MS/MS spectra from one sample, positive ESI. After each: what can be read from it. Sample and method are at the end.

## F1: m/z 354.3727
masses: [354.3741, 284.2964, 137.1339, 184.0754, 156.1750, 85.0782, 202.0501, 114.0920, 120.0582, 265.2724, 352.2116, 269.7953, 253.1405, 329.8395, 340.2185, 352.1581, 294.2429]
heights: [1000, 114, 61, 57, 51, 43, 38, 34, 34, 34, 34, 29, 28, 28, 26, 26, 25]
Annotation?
Small ions: 156.1750 C10H22N+, 114.0920 C6H12NO+. Elutes at 8.7 min.

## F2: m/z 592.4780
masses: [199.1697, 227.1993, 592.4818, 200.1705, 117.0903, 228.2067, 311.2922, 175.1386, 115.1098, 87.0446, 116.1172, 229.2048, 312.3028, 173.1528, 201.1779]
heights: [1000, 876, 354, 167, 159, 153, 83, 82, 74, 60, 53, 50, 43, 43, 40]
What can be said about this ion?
Tentative composition C32H66NO8+. Another ion of the same compound would help confirm this. Elutes at 8.7 min.

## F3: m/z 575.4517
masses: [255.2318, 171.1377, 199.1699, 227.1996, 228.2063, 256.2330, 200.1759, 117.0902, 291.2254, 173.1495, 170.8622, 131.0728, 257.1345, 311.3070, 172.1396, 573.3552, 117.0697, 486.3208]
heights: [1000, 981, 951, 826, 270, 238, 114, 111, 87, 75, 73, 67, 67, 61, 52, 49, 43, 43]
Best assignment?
Composition C32H63O8+; not identified further. A better scan would help confirm this. Elutes at 8.7 min.
Structure candidates for C32H62O8 [M+H]+, most likely first: 10% CCCCCCCCCCCC(=O)OCCOCCOCCOCCOCCOC(=O)CCCCCCCCC; 90% something else
Assigned peaks: 117.0697 C9H9+; 171.1377 C10H19O2+; 199.1699 C12H23O2+; 255.2318 C16H31O2+

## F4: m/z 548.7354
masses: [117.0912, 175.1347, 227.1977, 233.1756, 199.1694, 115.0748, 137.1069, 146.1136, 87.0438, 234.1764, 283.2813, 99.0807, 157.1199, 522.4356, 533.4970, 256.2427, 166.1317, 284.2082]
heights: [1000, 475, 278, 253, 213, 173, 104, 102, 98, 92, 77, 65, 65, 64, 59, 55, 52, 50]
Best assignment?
Small ions: 137.1069 C8H13N2+, 117.0912 C6H13O2+, 99.0807 C6H11O+, 87.0438 C4H7O2+. Elutes at 8.7 min.

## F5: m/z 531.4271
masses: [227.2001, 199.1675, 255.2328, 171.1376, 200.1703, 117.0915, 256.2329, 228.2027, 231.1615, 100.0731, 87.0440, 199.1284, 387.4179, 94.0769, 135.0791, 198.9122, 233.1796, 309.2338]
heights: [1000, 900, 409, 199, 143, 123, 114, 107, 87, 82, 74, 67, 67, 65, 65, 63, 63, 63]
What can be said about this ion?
Tentative composition C30H59O7+. A better scan would help confirm this. Elutes at 8.7 min.
Structure candidates for C30H58O7 [M+H]+, most likely first: 15% CCCCCCCCC(=O)OCC(C)OCC(C)OCC(C)OCC(C)OC(=O)CCCCCCCC; 13% CC(C)CCCCCC(=O)OCC(C)OCC(C)OCC(C)OCC(C)OC(=O)CCCCCC(C)C; 72% something else
Assigned peaks: 87.0440 C4H7O2+; 117.0915 C6H13O2+; 171.1376 C10H19O2+; 227.2001 C14H27O2+; 255.2328 C16H31O2+

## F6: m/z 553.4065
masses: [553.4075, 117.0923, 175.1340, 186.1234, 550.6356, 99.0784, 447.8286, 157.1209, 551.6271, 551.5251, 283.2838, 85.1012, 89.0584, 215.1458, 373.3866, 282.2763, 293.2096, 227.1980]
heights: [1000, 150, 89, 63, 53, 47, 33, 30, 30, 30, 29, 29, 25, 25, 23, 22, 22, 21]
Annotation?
Tentative composition C30H58NaO7+. Another ion of the same compound would help confirm this. Elutes at 8.8 min.

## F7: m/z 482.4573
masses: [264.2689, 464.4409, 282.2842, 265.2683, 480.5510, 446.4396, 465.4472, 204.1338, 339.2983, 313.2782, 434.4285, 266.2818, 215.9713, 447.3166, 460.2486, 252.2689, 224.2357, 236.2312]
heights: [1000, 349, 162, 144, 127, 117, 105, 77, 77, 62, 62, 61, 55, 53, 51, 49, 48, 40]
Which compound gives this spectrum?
Tentative composition C30H60NO3+. Another ion of the same compound would help confirm this. Elutes at 8.8 min.

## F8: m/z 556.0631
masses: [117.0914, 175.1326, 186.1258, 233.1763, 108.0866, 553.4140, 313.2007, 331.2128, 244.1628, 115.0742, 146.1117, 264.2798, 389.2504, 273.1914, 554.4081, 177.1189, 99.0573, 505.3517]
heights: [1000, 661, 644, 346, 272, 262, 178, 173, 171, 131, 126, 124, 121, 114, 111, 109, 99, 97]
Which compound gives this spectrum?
Small ions: 117.0914 C6H13O2+. Elutes at 8.8 min.

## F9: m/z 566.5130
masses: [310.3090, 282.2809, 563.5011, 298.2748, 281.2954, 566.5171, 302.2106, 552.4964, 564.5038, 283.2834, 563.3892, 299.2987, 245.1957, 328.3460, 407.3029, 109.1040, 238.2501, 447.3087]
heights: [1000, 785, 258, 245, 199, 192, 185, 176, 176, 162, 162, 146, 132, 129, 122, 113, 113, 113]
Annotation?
Tentative composition C35H68NO4+. A better scan would help confirm this. Elutes at 8.8 min.

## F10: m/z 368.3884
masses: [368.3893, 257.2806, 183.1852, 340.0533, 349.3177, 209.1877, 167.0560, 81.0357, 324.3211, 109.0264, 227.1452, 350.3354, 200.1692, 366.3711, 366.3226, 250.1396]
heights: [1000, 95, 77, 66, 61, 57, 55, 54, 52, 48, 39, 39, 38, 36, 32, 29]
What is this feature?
Composition C24H50NO+; not identified further. A better scan would help confirm this. Elutes at 8.9 min.

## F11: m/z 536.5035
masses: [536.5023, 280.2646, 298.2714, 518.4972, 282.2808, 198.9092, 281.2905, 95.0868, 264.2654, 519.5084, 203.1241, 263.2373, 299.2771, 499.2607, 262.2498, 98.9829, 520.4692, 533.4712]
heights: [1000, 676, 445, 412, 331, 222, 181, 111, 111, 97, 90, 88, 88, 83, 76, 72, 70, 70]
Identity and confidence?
Composition C34H66NO3+; not identified further. Elutes at 8.9 min.

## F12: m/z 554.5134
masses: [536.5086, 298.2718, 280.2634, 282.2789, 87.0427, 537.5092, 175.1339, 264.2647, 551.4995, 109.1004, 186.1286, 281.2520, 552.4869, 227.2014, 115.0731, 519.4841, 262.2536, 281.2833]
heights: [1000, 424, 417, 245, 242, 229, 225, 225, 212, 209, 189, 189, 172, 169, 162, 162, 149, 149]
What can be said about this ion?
Tentative composition C34H68NO4+. Elutes at 8.9 min.

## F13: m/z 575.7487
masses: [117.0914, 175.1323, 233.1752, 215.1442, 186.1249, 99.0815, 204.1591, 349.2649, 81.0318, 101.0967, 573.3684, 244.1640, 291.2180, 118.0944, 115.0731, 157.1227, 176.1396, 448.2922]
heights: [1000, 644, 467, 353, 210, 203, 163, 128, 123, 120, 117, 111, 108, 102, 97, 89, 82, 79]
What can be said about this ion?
Small ions: 157.1227 C9H17O2+, 117.0914 C6H13O2+, 101.0967 C6H13O+. Elutes at 8.9 min.

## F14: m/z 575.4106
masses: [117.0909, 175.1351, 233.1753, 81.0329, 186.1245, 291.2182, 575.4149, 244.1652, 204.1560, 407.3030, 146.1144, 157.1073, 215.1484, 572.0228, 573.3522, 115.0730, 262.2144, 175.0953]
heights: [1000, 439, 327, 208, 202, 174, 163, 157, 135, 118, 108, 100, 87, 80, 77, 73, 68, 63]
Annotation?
Small ions: 117.0909 C6H13O2+. Elutes at 9.0 min.

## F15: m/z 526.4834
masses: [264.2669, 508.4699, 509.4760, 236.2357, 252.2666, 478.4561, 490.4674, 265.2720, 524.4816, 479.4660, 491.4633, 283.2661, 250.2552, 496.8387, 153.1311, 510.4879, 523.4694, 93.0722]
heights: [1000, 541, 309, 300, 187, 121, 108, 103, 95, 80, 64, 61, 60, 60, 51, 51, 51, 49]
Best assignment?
Tentative composition C32H64NO4+. Elutes at 9.0 min.

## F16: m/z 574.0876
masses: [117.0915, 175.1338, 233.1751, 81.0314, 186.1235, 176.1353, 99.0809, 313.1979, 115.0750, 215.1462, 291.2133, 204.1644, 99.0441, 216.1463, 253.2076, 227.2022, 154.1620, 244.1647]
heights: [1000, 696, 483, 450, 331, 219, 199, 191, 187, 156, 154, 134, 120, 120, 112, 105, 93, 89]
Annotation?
Small ions: 117.0915 C6H13O2+, 99.0809 C6H11O+, 99.0441 C5H7O2+. Elutes at 9.0 min.

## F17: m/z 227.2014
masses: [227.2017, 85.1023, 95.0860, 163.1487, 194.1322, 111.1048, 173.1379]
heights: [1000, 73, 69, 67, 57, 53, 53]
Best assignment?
Composition C14H27O2+; not identified further. A better scan would help confirm this. Elutes at 9.0 min.
Structure candidates for C14H26O2 [M+H]+, most likely first: 14% 7E-Dodecenyl acetate, CCCCC=CCCCCCCOC(C)=O; 86% something else
Assigned peaks: 85.1023 C6H13+; 95.0860 C7H11+; 163.1487 C12H19+; 227.2017 C14H27O2+ precursor

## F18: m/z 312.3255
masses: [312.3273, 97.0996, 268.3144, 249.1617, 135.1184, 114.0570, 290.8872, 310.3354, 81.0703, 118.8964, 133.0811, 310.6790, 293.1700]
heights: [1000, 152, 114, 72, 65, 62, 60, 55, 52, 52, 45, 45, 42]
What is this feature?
Tentative composition C20H42NO+. A better scan would help confirm this. Elutes at 9.0 min.

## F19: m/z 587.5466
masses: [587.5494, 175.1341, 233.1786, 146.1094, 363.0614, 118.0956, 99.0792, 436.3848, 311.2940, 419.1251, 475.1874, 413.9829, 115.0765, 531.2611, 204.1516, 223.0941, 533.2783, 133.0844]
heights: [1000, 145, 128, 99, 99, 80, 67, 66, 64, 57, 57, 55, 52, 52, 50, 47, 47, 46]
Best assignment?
Tentative composition C36H72N2NaO2+. Another ion of the same compound would help confirm this. Elutes at 9.0 min.

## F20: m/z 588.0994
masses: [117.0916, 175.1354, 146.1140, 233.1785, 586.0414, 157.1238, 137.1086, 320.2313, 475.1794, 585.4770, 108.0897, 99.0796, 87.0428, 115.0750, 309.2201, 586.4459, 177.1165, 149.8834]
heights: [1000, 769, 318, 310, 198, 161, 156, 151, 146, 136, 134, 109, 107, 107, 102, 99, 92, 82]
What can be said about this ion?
Small ions: 117.0916 C6H13O2+. Elutes at 9.1 min.

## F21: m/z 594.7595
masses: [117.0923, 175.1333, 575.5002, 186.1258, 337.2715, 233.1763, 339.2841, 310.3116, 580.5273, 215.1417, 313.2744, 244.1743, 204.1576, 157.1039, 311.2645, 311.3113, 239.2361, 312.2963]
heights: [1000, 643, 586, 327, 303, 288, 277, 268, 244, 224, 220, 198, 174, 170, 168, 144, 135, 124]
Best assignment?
Unassigned. Elutes at 9.1 min.

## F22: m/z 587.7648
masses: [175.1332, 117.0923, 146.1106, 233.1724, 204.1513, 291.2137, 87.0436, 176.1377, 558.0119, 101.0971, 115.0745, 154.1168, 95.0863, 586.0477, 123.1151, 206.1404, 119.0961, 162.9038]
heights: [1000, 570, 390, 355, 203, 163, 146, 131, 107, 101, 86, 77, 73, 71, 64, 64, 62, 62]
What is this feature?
Small ions: 95.0863 C7H11+, 87.0436 C4H7O2+. Elutes at 9.1 min.

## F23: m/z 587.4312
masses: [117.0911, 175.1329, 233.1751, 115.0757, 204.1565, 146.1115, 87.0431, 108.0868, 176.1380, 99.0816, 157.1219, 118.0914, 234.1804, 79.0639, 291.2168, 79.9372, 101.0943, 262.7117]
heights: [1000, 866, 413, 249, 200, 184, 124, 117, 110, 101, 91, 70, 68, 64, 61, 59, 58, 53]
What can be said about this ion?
Tentative composition C36H59O6+. A better scan would help confirm this. Elutes at 9.1 min.
Assigned peaks: 115.0757 C6H11O2+; 117.0911 C6H13O2+; 157.1219 C9H17O2+; 175.1329 C9H19O3+; 233.1751 C12H25O4+; 291.2168 C15H31O5+

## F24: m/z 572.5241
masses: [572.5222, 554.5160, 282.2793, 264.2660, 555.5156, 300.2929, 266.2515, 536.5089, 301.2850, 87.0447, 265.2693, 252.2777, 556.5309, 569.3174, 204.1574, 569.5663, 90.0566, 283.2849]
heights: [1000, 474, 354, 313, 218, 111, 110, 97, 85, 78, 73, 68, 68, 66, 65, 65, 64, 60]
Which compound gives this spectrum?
Mass differences fit H2O to 554.5160. Small ions: 87.0447 C4H7O2+. Elutes at 9.1 min.

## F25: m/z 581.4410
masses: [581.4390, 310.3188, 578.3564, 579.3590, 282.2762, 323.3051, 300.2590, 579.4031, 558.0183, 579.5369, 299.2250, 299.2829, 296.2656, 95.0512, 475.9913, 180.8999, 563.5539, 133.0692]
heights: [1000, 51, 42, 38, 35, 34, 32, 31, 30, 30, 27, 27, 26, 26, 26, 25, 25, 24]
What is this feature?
Tentative composition C32H62NaO7+. A better scan would help confirm this. Elutes at 9.2 min.

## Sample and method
Sample origin: Homo sapiens
Acquired on: maXis
Study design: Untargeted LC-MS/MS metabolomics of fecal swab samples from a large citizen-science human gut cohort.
Clinical group: healthy
Extract: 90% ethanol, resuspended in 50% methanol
Material: feces
Data set: AmericanGut3K dataset
Accession: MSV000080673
